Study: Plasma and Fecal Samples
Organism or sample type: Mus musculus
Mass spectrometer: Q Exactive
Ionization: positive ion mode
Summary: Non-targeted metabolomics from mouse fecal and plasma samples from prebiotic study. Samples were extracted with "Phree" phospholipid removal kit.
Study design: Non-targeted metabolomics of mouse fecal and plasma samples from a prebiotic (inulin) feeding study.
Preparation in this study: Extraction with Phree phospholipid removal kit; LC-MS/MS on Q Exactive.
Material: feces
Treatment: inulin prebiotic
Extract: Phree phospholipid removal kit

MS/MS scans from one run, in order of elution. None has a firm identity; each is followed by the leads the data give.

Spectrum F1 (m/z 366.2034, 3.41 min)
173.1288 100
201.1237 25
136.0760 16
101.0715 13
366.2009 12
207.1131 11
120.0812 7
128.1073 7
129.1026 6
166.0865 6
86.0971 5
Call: Tentatively Thr-Val-Phe, CC(C)C(NC(=O)C(N)C(C)O)C(=O)NC(Cc1ccccc1)C(=O)O or a related isomer (C18H27N3O5, [M+H]+). Likely class: Polypeptides.
Fragment ions: 366.2009: C18H28N3O5+ precursor | 207.1131: C11H15N2O2+ | 201.1237: C9H17N2O3+ | 173.1288: C8H17N2O2+ | 166.0865: C9H12NO2+ | 136.0760: C8H10NO+ | 129.1026: C6H13N2O+ | 128.1073: C7H14NO+ | 120.0812: C8H10N+ | 101.0715: C4H9N2O+ | 86.0971: C5H12N+
Possible structures for C18H27N3O5 [M+H]+ (probability): 0.59 Thr-Val-Phe, CC(C)C(NC(=O)C(N)C(C)O)C(=O)NC(Cc1ccccc1)C(=O)O | 0.03 Val-Thr-Phe, CC(C)C(N)C(=O)NC(C(=O)NC(Cc1ccccc1)C(=O)O)C(C)O | 0.38 other

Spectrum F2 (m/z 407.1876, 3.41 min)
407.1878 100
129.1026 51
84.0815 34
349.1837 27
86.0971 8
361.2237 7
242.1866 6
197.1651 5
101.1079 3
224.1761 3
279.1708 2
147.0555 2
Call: By mass alone: 129.1026 C6H13N2O+, 101.1079 C5H13N2+, 86.0971 C5H12N+, 84.0815 C5H10N+. Formula: undetermined. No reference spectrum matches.

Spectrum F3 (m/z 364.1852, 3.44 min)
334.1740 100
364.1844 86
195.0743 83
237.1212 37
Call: Tentative composition C16H27N3NaO5+.
Fragment ions: 364.1844: C16H27N3NaO5+ precursor | 334.1740: C15H25N3NaO4+ loss of CH2O | 237.1212: C10H18N2NaO3+ | 195.0743: C7H12N2NaO3+

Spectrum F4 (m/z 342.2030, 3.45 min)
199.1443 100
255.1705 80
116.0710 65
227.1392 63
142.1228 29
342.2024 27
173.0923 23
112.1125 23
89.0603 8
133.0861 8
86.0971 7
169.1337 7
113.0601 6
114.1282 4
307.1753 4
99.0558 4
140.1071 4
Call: C16H28N3O5+; most likely C16H27N3O5 as [M+H]+. No structure assigned.
Fragment ions: 342.2024: C16H28N3O5+ precursor | 255.1705: C13H23N2O3+ loss of C3H5NO2 | 227.1392: C11H19N2O3+ | 199.1443: C10H19N2O2+ | 173.0923: C7H13N2O3+ | 169.1337: C9H17N2O+ | 142.1228: C8H16NO+ | 140.1071: C8H14NO+ | 133.0861: C6H13O3+ | 116.0710: C5H10NO2+ | 114.1282: C7H16N+ | 113.0601: C6H9O2+ | 112.1125: C7H14N+ | 99.0558: C4H7N2O+ | 89.0603: C4H9O2+ | 86.0971: C5H12N+

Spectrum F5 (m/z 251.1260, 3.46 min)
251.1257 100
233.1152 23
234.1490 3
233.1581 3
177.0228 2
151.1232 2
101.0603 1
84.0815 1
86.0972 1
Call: C12H20NaO4+; most likely C12H20O4 as [M+Na]+. No structure assigned.
Fragment ions: 251.1257: C12H20NaO4+ precursor | 233.1152: C12H18NaO3+ loss of H2O | 101.0603: C5H9O2+

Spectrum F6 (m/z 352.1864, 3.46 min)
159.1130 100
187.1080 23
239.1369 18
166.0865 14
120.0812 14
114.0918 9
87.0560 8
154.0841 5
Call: Tentatively Ser-Val-Phe, CC(C)C(NC(=O)C(N)CO)C(=O)NC(Cc1ccccc1)C(=O)O or a related isomer (C17H25N3O5, [M+H]+). Likely class: Polypeptides.
Fragment ions: 187.1080: C8H15N2O3+ | 166.0865: C9H12NO2+ | 159.1130: C7H15N2O2+ | 120.0812: C8H10N+ | 114.0918: C6H12NO+ | 87.0560: C3H7N2O+
Possible structures for C17H25N3O5 [M+H]+ (probability): 0.69 Ser-Val-Phe, CC(C)C(NC(=O)C(N)CO)C(=O)NC(Cc1ccccc1)C(=O)O | 0.31 other

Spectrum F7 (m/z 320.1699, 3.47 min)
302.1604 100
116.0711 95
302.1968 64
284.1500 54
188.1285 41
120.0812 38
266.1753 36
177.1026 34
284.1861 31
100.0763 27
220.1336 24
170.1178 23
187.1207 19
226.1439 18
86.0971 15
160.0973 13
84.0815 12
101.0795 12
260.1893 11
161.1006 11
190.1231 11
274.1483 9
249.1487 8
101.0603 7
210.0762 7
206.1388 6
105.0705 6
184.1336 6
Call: Mass differences fit H2O to 302.1604, 2 H2O to 284.1500, C5H8O4 to 188.1285. By mass alone: 160.0973 C7H14NO3+, 120.0812 C8H10N+, 116.0711 C5H10NO2+, 105.0705 C8H9+, 101.0603 C5H9O2+, 100.0763 C5H10NO+, 86.0971 C5H12N+, 84.0815 C5H10N+. Formula: undetermined. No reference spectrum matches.

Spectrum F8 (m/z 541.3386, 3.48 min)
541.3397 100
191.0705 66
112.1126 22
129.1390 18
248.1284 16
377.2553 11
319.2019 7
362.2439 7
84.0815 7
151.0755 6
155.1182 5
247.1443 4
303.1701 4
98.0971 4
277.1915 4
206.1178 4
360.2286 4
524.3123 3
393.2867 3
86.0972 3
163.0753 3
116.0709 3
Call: C30H45N4O5+; most likely C30H44N4O5 as [M+H]+. No structure assigned.
Fragment ions: 541.3397: C30H45N4O5+ precursor | 524.3123: C30H42N3O5+ loss of NH3 | 393.2867: C21H37N4O3+ | 377.2553: C20H33N4O3+ | 362.2439: C20H32N3O3+ | 360.2286: C20H30N3O3+ | 319.2019: C18H27N2O3+ | 303.1701: C17H23N2O3+ | 277.1915: C16H25N2O2+ | 248.1284: C14H18NO3+ | 247.1443: C14H19N2O2+ | 206.1178: C12H16NO2+ | 191.0705: C11H11O3+ | 163.0753: C10H11O2+ | 155.1182: C8H15N2O+ | 151.0755: C9H11O2+ | 129.1390: C7H17N2+ | 116.0709: C5H10NO2+ | 112.1126: C7H14N+ | 98.0971: C6H12N+ | 86.0972: C5H12N+ | 84.0815: C5H10N+

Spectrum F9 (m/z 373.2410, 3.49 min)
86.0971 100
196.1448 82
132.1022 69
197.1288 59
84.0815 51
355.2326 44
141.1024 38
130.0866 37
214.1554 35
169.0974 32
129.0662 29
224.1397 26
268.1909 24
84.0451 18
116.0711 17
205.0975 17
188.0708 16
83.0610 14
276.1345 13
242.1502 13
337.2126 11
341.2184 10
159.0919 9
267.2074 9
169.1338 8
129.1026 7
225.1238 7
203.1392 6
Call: By mass alone: 159.0919 C10H11N2+, 132.1022 C6H14NO2+, 130.0866 C6H12NO2+, 129.1026 C6H13N2O+, 129.0662 C5H9N2O2+, 116.0711 C5H10NO2+, 86.0971 C5H12N+, 84.0815 C5H10N+, 84.0451 C4H6NO+, 83.0610 C4H7N2+. Formula: undetermined. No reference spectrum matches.

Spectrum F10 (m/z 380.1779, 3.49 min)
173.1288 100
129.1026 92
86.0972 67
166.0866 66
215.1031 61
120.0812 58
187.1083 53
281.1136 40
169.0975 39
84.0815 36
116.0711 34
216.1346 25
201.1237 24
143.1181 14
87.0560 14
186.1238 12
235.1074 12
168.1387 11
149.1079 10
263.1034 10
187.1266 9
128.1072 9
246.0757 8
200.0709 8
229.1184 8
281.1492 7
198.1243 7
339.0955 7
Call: By mass alone: 168.1387 C10H18NO+, 149.1079 C9H13N2+, 129.1026 C6H13N2O+, 120.0812 C8H10N+, 116.0711 C5H10NO2+, 87.0560 C3H7N2O+, 86.0972 C5H12N+, 84.0815 C5H10N+. Ranked ion formulas (unconfirmed): C13H26N5O8+ (97% of fragment height). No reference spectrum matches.

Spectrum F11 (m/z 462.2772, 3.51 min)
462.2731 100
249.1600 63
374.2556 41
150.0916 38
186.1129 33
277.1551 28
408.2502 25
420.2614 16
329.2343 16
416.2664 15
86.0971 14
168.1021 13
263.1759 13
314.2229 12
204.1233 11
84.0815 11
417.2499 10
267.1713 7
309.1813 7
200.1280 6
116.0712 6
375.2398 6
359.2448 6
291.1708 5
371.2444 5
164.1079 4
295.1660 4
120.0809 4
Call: By mass alone: 164.1079 C10H14NO+, 150.0916 C9H12NO+, 120.0809 C8H10N+, 116.0712 C5H10NO2+, 86.0971 C5H12N+, 84.0815 C5H10N+. Formula: undetermined. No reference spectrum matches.

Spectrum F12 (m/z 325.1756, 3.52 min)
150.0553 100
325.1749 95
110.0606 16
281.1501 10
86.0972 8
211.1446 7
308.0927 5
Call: Tentative composition C16H25N2O5+. The call may need more than this one scan.
Fragment ions: 325.1749: C16H25N2O5+ precursor | 281.1501: C14H21N2O4+ loss of C2H4O | 211.1446: C11H19N2O2+ | 150.0553: C8H8NO2+ | 110.0606: C6H8NO+ | 86.0972: C5H12N+

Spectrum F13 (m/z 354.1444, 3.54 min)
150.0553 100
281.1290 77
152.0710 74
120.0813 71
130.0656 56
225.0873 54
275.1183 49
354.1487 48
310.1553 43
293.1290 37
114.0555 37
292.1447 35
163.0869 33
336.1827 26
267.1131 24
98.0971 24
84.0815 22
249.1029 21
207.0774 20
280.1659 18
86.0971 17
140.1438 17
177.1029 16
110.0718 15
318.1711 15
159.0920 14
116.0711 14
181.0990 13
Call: C19H20N3O4+; most likely C19H19N3O4 as [M+H]+. No structure assigned.
Fragment ions: 354.1487: C19H20N3O4+ precursor | 310.1553: C18H20N3O2+ loss of CO2 | 293.1290: C18H17N2O2+ loss of CH3NO2 | 292.1447: C18H18N3O+ loss of CH2O3 | 281.1290: C17H17N2O2+ loss of C2H3NO2 | 275.1183: C18H15N2O+ loss of CH5NO3 | 267.1131: C16H15N2O2+ loss of C3H5NO2 | 249.1029: C16H13N2O+ | 225.0873: C10H13N2O4+ | 207.0774: C10H11N2O3+ | 177.1029: C10H13N2O+ | 163.0869: C9H11N2O+ | 159.0920: C10H11N2+ | 152.0710: C8H10NO2+ | 150.0553: C8H8NO2+ | 130.0656: C9H8N+ | 120.0813: C8H10N+ | 116.0711: C5H10NO2+ | 114.0555: C5H8NO2+ | 110.0718: C5H8N3+ | 98.0971: C6H12N+ | 86.0971: C5H12N+ | 84.0815: C5H10N+
Possible structures for C19H19N3O4 [M+H]+ (probability): 0.46 Cc1ncc(CO)c(C2NC(C(=O)O)Cc3c2[nH]c2ccccc32)c1O | 0.09 Cc1ncc(CO)c(C=NC(Cc2c[nH]c3ccccc23)C(=O)O)c1O | 0.03 O=C(O)C1=CC(=CC=NC(Cc2c[nH]c3ccccc23)C(=O)O)CCN1 | 0.42 other

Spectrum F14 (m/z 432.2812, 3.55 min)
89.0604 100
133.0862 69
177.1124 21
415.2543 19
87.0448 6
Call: Likely Nonaethylene glycol, OCCOCCOCCOCCOCCOCCOCCOCCOCCO (C18H38O10, [M+NH4]+). Likely class: Organooxygen compounds.
Fragment ions: 415.2543: C18H39O10+ loss of NH3 | 177.1124: C8H17O4+ (*CCOCCOCCOCCO) | 133.0862: C6H13O3+ (*CCOCCOCCO) | 89.0604: C4H9O2+ (*CCOCCO) | 87.0448: C4H7O2+
Possible structures for C18H38O10 [M+NH4]+ (probability): 0.88 Nonaethylene glycol, OCCOCCOCCOCCOCCOCCOCCOCCOCCO | 0.12 other

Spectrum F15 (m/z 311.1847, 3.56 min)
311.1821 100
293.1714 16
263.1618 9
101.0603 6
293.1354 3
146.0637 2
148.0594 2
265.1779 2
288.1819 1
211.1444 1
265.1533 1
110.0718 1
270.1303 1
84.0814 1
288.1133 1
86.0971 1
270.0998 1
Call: Tentative composition C15H28NaO5+. A better scan would help confirm this.

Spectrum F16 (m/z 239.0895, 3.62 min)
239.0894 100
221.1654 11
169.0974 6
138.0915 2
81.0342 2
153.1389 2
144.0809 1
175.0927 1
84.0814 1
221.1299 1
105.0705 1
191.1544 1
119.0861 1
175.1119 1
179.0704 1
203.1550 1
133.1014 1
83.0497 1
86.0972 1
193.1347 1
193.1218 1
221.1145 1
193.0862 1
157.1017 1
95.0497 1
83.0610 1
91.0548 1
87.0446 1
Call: By mass alone: 144.0809 C10H10N+, 95.0497 C6H7O+, 87.0446 C4H7O2+, 86.0972 C5H12N+, 84.0814 C5H10N+, 83.0610 C4H7N2+, 83.0497 C5H7O+, 81.0342 C5H5O+. Formula: undetermined. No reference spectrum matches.

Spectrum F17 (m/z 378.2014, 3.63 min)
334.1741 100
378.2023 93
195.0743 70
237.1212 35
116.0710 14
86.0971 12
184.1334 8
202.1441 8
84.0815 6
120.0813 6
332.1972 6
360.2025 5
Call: By mass alone: 120.0813 C8H10N+, 116.0710 C5H10NO2+, 86.0971 C5H12N+, 84.0815 C5H10N+. Formula: undetermined. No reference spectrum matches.

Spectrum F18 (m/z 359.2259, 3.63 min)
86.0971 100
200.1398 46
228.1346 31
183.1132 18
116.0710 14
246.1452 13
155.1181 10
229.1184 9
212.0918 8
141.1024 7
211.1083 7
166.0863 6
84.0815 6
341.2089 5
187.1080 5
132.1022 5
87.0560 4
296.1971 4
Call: By mass alone: 116.0710 C5H10NO2+, 86.0971 C5H12N+, 84.0815 C5H10N+. Formula: undetermined. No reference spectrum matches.

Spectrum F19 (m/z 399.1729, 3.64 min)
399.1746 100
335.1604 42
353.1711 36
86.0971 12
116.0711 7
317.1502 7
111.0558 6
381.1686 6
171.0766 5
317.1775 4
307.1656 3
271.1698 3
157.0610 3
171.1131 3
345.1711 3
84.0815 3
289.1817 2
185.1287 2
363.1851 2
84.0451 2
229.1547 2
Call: By mass alone: 171.0766 C7H11N2O3+, 157.0610 C6H9N2O3+, 116.0711 C5H10NO2+, 111.0558 C5H7N2O+, 86.0971 C5H12N+, 84.0815 C5H10N+, 84.0451 C4H6NO+. Formula: undetermined. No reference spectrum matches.
